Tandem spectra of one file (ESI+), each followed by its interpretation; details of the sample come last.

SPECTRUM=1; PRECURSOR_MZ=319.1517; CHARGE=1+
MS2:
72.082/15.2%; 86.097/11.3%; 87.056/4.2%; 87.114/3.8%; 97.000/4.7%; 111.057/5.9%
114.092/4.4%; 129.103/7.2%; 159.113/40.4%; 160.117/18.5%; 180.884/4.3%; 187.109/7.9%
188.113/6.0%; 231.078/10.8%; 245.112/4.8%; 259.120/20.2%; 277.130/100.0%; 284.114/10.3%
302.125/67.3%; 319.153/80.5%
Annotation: Losses from the precursor: NH3 to 302.125, H2O + NH3 to 284.114. Ion formula probably C14H19N6O3+. Confidence 0.77. It comes off at 1.9 min.

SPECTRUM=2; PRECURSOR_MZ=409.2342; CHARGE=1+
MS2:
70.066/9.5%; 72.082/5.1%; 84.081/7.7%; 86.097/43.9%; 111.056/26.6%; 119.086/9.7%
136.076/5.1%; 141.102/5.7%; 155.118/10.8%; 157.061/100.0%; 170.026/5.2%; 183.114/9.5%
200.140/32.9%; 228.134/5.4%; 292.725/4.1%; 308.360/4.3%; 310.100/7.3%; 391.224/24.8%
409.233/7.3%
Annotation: Losses from the precursor: H2O to 391.224. Low-mass fragments fit 157.061 C6H9N2O3+, 119.086 C9H11+, 111.056 C5H7N2O+, 86.097 C5H12N+, 84.081 C5H10N+. Often a marker: 86.097 (leucine or isoleucine immonium); isomers are possible. No formula scored well. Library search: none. It comes off at 1.9 min.

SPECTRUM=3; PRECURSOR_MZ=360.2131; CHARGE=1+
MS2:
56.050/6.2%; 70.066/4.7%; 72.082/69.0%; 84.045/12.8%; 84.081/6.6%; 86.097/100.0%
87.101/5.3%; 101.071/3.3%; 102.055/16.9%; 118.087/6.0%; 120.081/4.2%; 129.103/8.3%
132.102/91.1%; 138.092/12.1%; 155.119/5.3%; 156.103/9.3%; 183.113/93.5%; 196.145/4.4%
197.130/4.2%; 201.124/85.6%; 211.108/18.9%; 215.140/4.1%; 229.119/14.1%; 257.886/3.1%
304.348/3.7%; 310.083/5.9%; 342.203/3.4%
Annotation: Tentatively Glu-Val-Leu, CC(C)CC(NC(=O)C(NC(=O)C(N)CCC(=O)O)C(C)C)C(=O)O or a related isomer (C16H29N3O6, [M+H]+). Confidence 0.52. It comes off at 1.9 min.
Candidates for C16H29N3O6 [M+H]+, with the chance of each: Glu-Val-Leu, CC(C)CC(NC(=O)C(NC(=O)C(N)CCC(=O)O)C(C)C)C(=O)O (36%); Glu-Val-Ile, CCC(C)C(NC(=O)C(NC(=O)C(N)CCC(=O)O)C(C)C)C(=O)O (5%); not listed (59%)

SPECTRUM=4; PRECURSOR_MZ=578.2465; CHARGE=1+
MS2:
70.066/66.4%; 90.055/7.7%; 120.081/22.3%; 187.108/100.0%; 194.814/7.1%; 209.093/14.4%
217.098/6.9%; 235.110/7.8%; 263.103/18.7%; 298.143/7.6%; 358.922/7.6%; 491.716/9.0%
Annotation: Low-mass fragments fit 120.081 C8H10N+, 90.055 C3H8NO2+, 70.066 C4H8N+. Often a marker: 120.081 (phenylalanine immonium), 70.066 (proline immonium); isomers are possible. No formula scored well. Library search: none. It comes off at 2.0 min.

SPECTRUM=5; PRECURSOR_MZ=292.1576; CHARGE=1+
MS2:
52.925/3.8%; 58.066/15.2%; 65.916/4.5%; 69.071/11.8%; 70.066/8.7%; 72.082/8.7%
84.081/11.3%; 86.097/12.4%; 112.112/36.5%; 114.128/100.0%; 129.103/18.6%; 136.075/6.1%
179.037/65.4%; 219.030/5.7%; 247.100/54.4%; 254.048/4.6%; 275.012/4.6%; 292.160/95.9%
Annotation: Losses from the precursor: C2H7N to 247.100. [M+H]+ of C16H22ClN3, probably Desethylchloroquine, CCNCCCC(C)Nc1ccnc2cc(Cl)ccc12. Confidence 0.75. It comes off at 2.0 min.
Candidates for C16H22ClN3 [M+H]+, with the chance of each: Desethylchloroquine, CCNCCCC(C)Nc1ccnc2cc(Cl)ccc12 (75%); CC(CCCN(C)C)Nc1ccnc2cc(Cl)ccc12 (3%); not listed (22%)

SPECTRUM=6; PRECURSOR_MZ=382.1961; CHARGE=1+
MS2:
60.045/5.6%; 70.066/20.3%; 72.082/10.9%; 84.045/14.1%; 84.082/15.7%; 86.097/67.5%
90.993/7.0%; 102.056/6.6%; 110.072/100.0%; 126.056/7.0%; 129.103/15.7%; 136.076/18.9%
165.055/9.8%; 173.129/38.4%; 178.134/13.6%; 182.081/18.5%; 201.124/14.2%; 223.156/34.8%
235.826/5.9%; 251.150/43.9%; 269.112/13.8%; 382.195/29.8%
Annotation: Main product ions: 251.150 C11H23O6+, 173.129 C8H17N2O2+, 110.072 C5H8N3+, 86.097 C5H12N+. Tentatively Ile-Ser-Tyr, CCC(C)C(N)C(=O)NC(CO)C(=O)NC(Cc1ccc(O)cc1)C(=O)O or a related isomer (C18H27N3O6, [M+H]+). Likely class: Polypeptides. Confidence 0.52. It comes off at 2.0 min.
Candidates for C18H27N3O6 [M+H]+, with the chance of each: Ile-Ser-Tyr, CCC(C)C(N)C(=O)NC(CO)C(=O)NC(Cc1ccc(O)cc1)C(=O)O (14%); Leu-Ser-Tyr, CC(C)CC(N)C(=O)NC(CO)C(=O)NC(Cc1ccc(O)cc1)C(=O)O (4%); not listed (82%)

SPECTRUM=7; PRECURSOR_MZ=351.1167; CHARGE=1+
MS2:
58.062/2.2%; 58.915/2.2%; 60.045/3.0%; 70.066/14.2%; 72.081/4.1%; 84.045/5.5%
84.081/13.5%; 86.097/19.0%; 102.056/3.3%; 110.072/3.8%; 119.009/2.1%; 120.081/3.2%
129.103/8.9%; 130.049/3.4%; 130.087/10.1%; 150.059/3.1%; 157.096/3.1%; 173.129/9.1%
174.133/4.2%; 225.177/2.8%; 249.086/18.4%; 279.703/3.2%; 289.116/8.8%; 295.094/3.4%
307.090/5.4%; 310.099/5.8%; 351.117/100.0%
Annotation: Ion formula probably C14H20N2NaO7+. Confidence 0.74. It comes off at 2.0 min.
Candidates for C14H20N2O7 [M+Na]+, with the chance of each: COC1=C(NC(C(=O)O)C(C)O)CC(CO)=CC1=NCC(=O)O (46%); CC=C(NC1=C(OC)C(=NCC(=O)O)CC(O)(CO)C1)C(=O)O (15%); not listed (39%)

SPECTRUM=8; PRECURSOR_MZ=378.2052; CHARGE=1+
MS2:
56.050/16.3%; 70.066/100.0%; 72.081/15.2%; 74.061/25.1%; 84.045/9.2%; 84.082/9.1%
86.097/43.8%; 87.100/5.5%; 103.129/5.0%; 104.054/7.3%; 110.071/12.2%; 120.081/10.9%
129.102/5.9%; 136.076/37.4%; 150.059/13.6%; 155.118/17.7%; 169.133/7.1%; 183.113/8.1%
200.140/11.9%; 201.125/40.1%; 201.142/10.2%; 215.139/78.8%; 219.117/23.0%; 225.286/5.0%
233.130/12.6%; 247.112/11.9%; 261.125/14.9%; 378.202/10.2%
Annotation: Low-mass fragments fit 155.118 C8H15N2O+, 136.076 C8H10NO+, 86.097 C5H12N+, 74.061 C3H8NO+, 70.066 C4H8N+. Often a marker: 136.076 (tyrosine immonium), 86.097 (leucine or isoleucine immonium), 70.066 (proline immonium); isomers are possible. No formula scored well. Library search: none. It comes off at 2.0 min.

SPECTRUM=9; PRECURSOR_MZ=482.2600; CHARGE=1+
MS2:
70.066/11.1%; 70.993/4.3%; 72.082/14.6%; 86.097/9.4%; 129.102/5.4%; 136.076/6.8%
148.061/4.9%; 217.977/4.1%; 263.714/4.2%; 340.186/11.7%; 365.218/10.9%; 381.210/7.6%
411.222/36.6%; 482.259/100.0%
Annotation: Ion formula probably C20H37N5NaO7+. Confidence 0.60. It comes off at 2.0 min.

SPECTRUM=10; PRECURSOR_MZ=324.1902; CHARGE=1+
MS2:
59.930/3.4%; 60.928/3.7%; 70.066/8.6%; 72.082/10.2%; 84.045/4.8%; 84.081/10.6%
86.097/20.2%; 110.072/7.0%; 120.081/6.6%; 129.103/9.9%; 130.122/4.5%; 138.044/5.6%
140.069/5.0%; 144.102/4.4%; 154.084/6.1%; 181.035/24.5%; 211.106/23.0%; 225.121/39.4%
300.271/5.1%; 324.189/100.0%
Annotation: C14H27N3NaO4+; most likely C14H27N3O4 as [M+Na]+. No structure assigned. Confidence 0.77. It comes off at 2.0 min.

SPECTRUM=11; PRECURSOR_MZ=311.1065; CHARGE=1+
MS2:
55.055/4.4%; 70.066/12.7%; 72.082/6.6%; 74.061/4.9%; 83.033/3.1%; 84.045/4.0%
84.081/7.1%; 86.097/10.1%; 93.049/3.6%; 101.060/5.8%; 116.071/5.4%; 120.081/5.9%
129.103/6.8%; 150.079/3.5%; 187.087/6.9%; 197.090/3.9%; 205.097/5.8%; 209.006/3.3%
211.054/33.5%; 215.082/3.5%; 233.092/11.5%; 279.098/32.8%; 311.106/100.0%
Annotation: Low-mass fragments fit 129.103 C6H13N2O+, 86.097 C5H12N+, 84.081 C5H10N+, 72.082 C4H10N+, 70.066 C4H8N+. Often a marker: 86.097 (leucine or isoleucine immonium), 84.081 (lysine or pipecolate immonium), 70.066 (proline immonium); isomers are possible. No formula scored well. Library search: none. It comes off at 2.1 min.

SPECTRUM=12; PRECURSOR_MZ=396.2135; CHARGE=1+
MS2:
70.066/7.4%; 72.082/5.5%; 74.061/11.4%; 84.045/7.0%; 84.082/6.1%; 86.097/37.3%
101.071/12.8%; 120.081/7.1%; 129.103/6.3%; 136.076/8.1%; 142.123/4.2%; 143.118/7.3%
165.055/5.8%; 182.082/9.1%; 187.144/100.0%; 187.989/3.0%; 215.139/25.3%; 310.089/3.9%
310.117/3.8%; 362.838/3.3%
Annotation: Fragment formulas: 215.139 C10H19N2O3+, 187.144 C9H19N2O2+, 101.071 C4H9N2O+, 86.097 C5H12N+. C19H30N3O6+; most likely C19H29N3O6 as [M+H]+. No structure assigned. Confidence 1.00. It comes off at 2.1 min.
Candidates for C19H29N3O6 [M+H]+, with the chance of each: Thr-Leu-Tyr, CC(C)CC(NC(=O)C(N)C(C)O)C(=O)NC(Cc1ccc(O)cc1)C(=O)O (27%); Thr-Ile-Tyr, CCC(C)C(NC(=O)C(N)C(C)O)C(=O)NC(Cc1ccc(O)cc1)C(=O)O (11%); not listed (62%)

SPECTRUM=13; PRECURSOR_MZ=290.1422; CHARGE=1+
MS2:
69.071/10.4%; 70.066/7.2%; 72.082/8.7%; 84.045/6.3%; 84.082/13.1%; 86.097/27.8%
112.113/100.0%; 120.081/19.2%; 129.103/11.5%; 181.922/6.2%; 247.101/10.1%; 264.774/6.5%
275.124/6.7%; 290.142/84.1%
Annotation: Tentatively Cletoquine, CC(CCCNCCO)Nc1ccnc2cc(Cl)ccc12 or a related isomer (C16H22ClN3O, [M+H-H2O]+). Another ion of the same compound would help confirm this. Confidence 0.51. It comes off at 2.1 min.

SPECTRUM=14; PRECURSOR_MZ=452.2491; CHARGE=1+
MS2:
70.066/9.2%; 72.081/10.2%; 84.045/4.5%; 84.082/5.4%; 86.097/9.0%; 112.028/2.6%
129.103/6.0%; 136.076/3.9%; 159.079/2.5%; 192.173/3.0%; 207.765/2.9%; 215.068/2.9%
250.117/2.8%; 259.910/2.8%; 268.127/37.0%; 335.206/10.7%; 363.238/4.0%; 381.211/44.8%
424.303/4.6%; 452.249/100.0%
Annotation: C19H35N5NaO6+; most likely C19H35N5O6 as [M+Na]+. No structure assigned. Another ion of the same compound would help confirm this. Confidence 0.81. It comes off at 2.1 min.

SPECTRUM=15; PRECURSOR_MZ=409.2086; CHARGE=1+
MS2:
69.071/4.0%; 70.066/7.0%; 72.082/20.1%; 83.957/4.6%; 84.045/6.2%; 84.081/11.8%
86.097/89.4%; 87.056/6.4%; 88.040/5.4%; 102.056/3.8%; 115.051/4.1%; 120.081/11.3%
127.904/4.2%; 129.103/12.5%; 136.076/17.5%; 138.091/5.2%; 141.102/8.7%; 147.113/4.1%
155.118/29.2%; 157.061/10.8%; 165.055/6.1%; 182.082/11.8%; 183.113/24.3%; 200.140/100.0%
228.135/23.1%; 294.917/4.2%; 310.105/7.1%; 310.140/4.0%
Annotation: Fragments: 200.140 C9H18N3O2+, 155.118 C8H15N2O+, 86.097 C5H12N+. Tentatively Asn-Ile-Tyr, CCC(C)C(NC(=O)C(N)CC(N)=O)C(=O)NC(Cc1ccc(O)cc1)C(=O)O or a related isomer (C19H28N4O6, [M+H]+). Confidence 0.52. It comes off at 2.1 min.
Candidates for C19H28N4O6 [M+H]+, with the chance of each: Asn-Ile-Tyr, CCC(C)C(NC(=O)C(N)CC(N)=O)C(=O)NC(Cc1ccc(O)cc1)C(=O)O (18%); Asn-Leu-Tyr, CC(C)CC(NC(=O)C(N)CC(N)=O)C(=O)NC(Cc1ccc(O)cc1)C(=O)O (4%); Ile-Asn-Tyr, CCC(C)C(N)C(=O)NC(CC(N)=O)C(=O)NC(Cc1ccc(O)cc1)C(=O)O (4%); not listed (74%)

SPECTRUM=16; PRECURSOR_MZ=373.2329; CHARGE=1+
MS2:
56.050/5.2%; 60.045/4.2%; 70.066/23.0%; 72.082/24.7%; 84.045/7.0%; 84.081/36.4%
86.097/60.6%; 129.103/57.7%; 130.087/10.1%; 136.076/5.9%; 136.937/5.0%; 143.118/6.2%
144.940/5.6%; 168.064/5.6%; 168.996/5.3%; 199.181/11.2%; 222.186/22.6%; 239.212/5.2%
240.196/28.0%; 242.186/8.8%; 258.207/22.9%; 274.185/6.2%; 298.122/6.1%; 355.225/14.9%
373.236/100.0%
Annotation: Ranked ion formulas (unconfirmed): C18H33N2O6+ (84% of fragment height). Top candidate: [M+H]+ of C18H32N2O6. Assuming C18H33N2O6+: peaks explained: 240.196 C14H26NO2+, 129.103 C6H13N2O+, 86.097 C5H12N+, 84.081 C5H10N+, 72.082 C4H10N+, 70.066 C4H8N+. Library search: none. It comes off at 2.1 min.

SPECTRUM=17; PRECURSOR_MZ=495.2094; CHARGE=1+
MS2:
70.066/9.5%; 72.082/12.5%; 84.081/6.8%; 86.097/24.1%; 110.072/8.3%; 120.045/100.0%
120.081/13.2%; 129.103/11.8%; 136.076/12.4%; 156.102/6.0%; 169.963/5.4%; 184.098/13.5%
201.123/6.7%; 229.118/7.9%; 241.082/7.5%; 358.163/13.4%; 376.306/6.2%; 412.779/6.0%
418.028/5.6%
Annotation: Low-mass fragments fit 136.076 C8H10NO+, 129.103 C6H13N2O+, 120.081 C8H10N+, 86.097 C5H12N+, 72.082 C4H10N+. Often a marker: 86.097 (leucine or isoleucine immonium); isomers are possible. Ranked ion formulas (unconfirmed): C22H31N4O9+ (77% of fragment height). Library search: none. It comes off at 2.1 min.

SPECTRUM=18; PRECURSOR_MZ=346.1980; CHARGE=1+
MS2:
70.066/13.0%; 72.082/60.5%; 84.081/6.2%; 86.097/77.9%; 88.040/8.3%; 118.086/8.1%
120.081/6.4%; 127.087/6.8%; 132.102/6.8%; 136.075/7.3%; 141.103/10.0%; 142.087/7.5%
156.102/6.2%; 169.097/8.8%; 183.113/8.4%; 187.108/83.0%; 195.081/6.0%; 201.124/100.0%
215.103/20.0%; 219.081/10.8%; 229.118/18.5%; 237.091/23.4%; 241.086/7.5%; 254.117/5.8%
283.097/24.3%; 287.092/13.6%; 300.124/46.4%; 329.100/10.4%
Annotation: Tentatively Asp-Leu-Val, CC(C)CC(NC(=O)C(N)CC(=O)O)C(=O)NC(C(=O)O)C(C)C or a related isomer (C15H27N3O6, [M+H]+). Confidence 0.52. It comes off at 2.1 min.
Candidates for C15H27N3O6 [M+H]+, with the chance of each: Asp-Leu-Val, CC(C)CC(NC(=O)C(N)CC(=O)O)C(=O)NC(C(=O)O)C(C)C (8%); Asp-Ile-Val, CCC(C)C(NC(=O)C(N)CC(=O)O)C(=O)NC(C(=O)O)C(C)C (7%); not listed (85%)

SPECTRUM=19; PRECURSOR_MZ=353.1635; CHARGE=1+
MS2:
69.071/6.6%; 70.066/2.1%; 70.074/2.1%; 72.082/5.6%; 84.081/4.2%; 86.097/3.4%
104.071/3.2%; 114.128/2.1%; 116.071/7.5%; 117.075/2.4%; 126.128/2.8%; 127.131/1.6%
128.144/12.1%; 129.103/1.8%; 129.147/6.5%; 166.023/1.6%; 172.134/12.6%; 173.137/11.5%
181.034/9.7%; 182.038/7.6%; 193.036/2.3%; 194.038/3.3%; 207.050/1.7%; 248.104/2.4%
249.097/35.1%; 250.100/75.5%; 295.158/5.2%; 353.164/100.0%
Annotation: Low-mass fragments fit 172.134 C9H18NO2+, 128.144 C8H18N+, 116.071 C5H10NO2+, 72.082 C4H10N+, 69.071 C5H9+. No formula scored well. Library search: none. It comes off at 2.2 min.

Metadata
Sample origin: Homo sapiens
Acquired on: Q Exactive
Material: feces
Extract: methanol-water (1:1)
Time: visit T3
Clinical group: rheumatoid arthritis
Method: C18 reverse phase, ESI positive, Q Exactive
Treatment: anti-inflammatory diet
Study: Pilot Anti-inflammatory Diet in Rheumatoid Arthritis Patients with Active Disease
